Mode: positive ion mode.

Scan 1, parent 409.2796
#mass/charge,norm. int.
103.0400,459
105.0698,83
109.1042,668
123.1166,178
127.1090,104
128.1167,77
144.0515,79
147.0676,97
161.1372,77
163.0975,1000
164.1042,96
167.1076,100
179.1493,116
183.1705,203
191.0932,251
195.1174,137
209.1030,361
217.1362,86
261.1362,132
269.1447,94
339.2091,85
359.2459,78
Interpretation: Best ion formula, uncertain: C20H41O8+. Confidence 0.70. RT = 3.9 min.
Peaks: 103.0400 C4H7O3+; 105.0698 C8H9+; 123.1166 C9H15+; 163.0975 C7H15O4+; 167.1076 C10H15O2+; 191.0932 C8H15O5+; 195.1174 C15H15+; 209.1030 C8H17O6+; 359.2459 C19H35O6+ (CH6O2 lost)

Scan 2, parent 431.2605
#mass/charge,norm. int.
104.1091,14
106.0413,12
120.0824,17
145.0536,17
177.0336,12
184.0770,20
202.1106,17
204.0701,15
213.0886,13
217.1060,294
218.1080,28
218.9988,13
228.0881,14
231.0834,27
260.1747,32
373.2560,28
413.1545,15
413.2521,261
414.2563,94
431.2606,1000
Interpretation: Ion C20H40NaO8+, likely [M+Na]+ of C20H40O8; structure open. This scan alone may not settle the call. Confidence 0.74. RT = 3.8 min.
Peaks: 217.1060 C8H18NaO5+; 231.0834 C8H16NaO6+; 373.2560 C18H38NaO6+ (C2H2O2 lost); 413.2521 C20H38NaO7+ (H2O lost); 431.2606 precursor

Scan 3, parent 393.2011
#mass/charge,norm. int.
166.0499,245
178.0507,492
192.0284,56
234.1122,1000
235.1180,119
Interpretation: Best ion formula, uncertain: C20H29N2O6+. Confidence 0.66. RT = 3.8 min.
Peaks: 166.0499 C8H8NO3+; 178.0507 C9H8NO3+; 234.1122 C13H16NO3+ (C7H13NO3 lost)

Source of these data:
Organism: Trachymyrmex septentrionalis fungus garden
Mass spectrometer: maXis
Material: fungus garden
Extract: dichloromethane:methanol 2:1
Method: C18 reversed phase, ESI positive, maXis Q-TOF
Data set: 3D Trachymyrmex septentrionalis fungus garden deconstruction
